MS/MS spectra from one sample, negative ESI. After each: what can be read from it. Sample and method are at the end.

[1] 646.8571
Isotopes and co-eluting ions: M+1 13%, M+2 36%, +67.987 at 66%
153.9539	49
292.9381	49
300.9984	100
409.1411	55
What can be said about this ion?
Reads as inorganic or metal-containing ion. A better scan would help confirm this. RT = 10.9 min Energy setting: 40.

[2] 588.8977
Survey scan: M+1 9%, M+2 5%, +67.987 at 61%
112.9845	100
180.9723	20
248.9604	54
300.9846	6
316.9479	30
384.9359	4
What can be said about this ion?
Reads as inorganic or metal-containing ion. RT = 10.8 min Energy setting: 40.

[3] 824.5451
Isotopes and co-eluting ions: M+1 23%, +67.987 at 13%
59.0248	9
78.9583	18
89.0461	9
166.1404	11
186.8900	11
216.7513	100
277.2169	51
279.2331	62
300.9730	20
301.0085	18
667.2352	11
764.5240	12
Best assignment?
Ion formula C45H79NO10P-; adduct and structure open. RT = 10.8 min Energy setting: 40.

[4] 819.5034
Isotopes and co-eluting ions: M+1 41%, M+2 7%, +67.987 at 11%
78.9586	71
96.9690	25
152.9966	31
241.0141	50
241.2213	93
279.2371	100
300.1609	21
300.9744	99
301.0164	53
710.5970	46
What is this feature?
Ion formula probably C42H76O13P-. A better scan would help confirm this. RT = 10.9 min Energy setting: 40.

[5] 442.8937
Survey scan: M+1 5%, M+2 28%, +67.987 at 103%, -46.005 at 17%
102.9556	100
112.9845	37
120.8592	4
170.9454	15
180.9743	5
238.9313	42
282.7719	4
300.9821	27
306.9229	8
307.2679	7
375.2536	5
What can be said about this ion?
Reads as inorganic or metal-containing ion. RT = 10.8 min Energy setting: 40.

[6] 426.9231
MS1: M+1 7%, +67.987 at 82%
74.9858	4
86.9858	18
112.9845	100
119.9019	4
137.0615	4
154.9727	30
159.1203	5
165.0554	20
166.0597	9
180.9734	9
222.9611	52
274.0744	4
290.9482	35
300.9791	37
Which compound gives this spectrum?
Reads as inorganic or metal-containing ion. RT = 10.9 min Energy setting: 40.

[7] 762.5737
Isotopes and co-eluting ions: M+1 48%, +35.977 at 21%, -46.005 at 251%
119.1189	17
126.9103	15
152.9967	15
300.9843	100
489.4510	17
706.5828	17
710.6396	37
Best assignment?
Ion formula probably C41H80NO11-. RT = 10.8 min Energy setting: 40.

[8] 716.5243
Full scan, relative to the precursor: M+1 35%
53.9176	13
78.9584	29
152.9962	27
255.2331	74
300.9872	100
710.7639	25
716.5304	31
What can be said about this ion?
Ion formula probably C39H75NO8P-. A better scan would help confirm this. RT = 11.0 min Energy setting: 40.

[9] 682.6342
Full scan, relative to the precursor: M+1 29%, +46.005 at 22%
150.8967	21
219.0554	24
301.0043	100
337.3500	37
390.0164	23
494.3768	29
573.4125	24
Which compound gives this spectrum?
Ion formula probably C42H84NO5-. A better scan would help confirm this. RT = 11.0 min Energy setting: 40.

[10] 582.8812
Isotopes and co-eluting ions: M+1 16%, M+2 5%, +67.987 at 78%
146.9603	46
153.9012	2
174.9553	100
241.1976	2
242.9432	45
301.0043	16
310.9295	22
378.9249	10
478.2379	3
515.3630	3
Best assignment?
Reads as inorganic or metal-containing ion. RT = 11.0 min Energy setting: 40.

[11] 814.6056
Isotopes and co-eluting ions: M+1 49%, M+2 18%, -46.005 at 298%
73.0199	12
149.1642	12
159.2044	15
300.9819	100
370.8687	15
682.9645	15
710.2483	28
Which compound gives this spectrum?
Ion formula probably C45H84NO11-. RT = 11.0 min Energy setting: 40.

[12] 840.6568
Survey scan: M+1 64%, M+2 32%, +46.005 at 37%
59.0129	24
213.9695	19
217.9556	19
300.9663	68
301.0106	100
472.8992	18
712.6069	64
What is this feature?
Ion formula probably C48H90NO10-. Much of the strong signal is not assigned to this ion. RT = 10.9 min Energy setting: 40.

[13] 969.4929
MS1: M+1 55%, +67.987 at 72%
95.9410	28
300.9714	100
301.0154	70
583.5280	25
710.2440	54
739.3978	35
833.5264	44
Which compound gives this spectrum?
Tentatively the lipid PI 36:5 (C45H77O13P, [M+CF3COO]-). This ion alone may not settle the call. RT = 10.9 min Energy setting: 40.
Assigned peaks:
m/z 300.9714 C8H5F3O7P-
m/z 583.5280 C36H71O5-

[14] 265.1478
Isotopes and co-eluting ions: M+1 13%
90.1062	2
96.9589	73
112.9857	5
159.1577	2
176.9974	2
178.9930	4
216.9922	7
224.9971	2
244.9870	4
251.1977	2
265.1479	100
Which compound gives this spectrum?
Tentative formulas, best first: C12H25O4S- 0.31. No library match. RT = 11.0 min Energy setting: 40.

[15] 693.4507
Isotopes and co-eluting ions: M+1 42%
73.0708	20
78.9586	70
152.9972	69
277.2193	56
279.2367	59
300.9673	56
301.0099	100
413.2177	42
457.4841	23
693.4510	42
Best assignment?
Likely formula C39H67O8P ([M-H]-, ion C39H66O8P-). RT = 10.9 min Energy setting: 40.

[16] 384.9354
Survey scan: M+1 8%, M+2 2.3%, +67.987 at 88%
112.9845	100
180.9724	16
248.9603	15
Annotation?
Probably not a sample metabolite as such: salt cluster ion, C6O6F9Na2-. RT = 11.0 min Energy setting: 40.

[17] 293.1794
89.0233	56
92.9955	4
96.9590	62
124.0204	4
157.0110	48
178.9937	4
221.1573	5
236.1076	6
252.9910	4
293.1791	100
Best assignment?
Tentative formulas, best first: C14H29O4S- 0.83. Top candidate: [M-H]- of C14H30O4S. Assuming C14H29O4S-: fragments: 221.1573 C11H25O2S-, 96.9590 HO4S-, 89.0233 C3H5O3-. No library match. The spectrum may be mixed. RT = 10.9 min Energy setting: 40.

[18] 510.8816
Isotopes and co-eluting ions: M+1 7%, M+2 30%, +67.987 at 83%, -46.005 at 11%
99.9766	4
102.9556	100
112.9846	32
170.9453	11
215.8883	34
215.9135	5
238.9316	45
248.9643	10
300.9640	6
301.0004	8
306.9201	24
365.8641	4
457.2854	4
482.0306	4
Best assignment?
Reads as inorganic or metal-containing ion. RT = 11.0 min Energy setting: 40.

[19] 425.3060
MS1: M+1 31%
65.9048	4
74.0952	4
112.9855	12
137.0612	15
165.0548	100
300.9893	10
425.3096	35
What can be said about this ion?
Likely formula C28H42O3 ([M-H]-, ion C28H41O3-). Likely class: Prenol lipids. A better scan would help confirm this. RT = 10.9 min Energy setting: 40.
Assigned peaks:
m/z 165.0548 C9H9O3-
Chance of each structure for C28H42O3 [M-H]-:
CC(C)=CCCC(C)=CCCC(C)=CCCC1(C)CCc2c(C)c(C)c(O)c(O)c2O1, p=0.08
CC(C)=CCCC(C)=CCCC(C)=CCCC1(C)CCc2c(CO)c(O)cc(C)c2O1, p=0.06
CC(C)=CCCC(C)=CCCC(C)=CCCC1(C)CCc2cc(O)c(CO)c(C)c2O1, p=0.05
CC(C)=CCCC(C)=CCCC(C)=CCCC1(C)CC(O)c2cc(O)c(C)c(C)c2O1, p=0.04
other, p=0.77

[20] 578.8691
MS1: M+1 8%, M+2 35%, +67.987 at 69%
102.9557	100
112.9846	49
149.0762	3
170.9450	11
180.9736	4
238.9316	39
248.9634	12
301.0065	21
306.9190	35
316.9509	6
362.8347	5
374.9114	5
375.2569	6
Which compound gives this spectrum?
Reads as inorganic or metal-containing ion. RT = 10.8 min Energy setting: 40.

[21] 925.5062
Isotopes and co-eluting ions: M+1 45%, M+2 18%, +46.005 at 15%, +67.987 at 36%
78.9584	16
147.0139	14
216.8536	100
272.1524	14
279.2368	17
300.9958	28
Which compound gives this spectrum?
Ion formula probably C46H79NaO15P-. This ion alone may not settle the call. Much of the strong signal is not assigned to this ion. RT = 11.0 min Energy setting: 40.

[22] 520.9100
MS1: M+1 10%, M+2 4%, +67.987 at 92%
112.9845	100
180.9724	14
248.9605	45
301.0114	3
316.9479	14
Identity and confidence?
Reads as inorganic or metal-containing ion. RT = 10.8 min Energy setting: 40.

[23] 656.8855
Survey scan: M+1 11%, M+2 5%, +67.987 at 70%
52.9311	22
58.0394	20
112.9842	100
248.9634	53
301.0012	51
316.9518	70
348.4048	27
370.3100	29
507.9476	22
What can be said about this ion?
Reads as inorganic or metal-containing ion. A better scan would help confirm this. RT = 11.0 min Energy setting: 40.

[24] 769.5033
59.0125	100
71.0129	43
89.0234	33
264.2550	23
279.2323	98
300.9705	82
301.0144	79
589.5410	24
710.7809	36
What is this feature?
Ion formula probably C42H74O10P-. The spectrum may be mixed. RT = 11.0 min Energy setting: 40.

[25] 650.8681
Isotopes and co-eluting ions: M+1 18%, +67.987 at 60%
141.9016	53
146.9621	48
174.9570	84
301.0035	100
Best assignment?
Reads as inorganic or metal-containing ion. RT = 10.8 min Energy setting: 40.

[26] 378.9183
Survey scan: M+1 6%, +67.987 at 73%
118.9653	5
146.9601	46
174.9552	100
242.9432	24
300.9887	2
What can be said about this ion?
Reads as inorganic or metal-containing ion. RT = 10.9 min Energy setting: 40.

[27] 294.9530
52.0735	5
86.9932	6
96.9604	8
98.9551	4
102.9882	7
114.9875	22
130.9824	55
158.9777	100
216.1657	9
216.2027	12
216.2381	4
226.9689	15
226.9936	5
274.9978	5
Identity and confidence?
Reads as inorganic or metal-containing ion. The spectrum may be mixed. RT = 10.9 min Energy setting: 40.

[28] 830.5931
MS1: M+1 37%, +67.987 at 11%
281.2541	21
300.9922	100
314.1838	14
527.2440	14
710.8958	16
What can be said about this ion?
Ion formula probably C45H85NO10P-. RT = 10.8 min Energy setting: 40.

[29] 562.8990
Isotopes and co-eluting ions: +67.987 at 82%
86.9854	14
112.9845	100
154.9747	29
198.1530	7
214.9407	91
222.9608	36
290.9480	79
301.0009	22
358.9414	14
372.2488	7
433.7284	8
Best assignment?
Reads as inorganic or metal-containing ion. RT = 10.9 min Energy setting: 40.

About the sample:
Source: Triticum aestivum
Mass spectrometer: Thermo Q Exactive HF-X Orbitrap
This injection: method: negative polarity, C18; extract: 80% methanol; material: grain; strain: Zhoumai 22; sample source: wheat grains; cultivar: ZM22
Title: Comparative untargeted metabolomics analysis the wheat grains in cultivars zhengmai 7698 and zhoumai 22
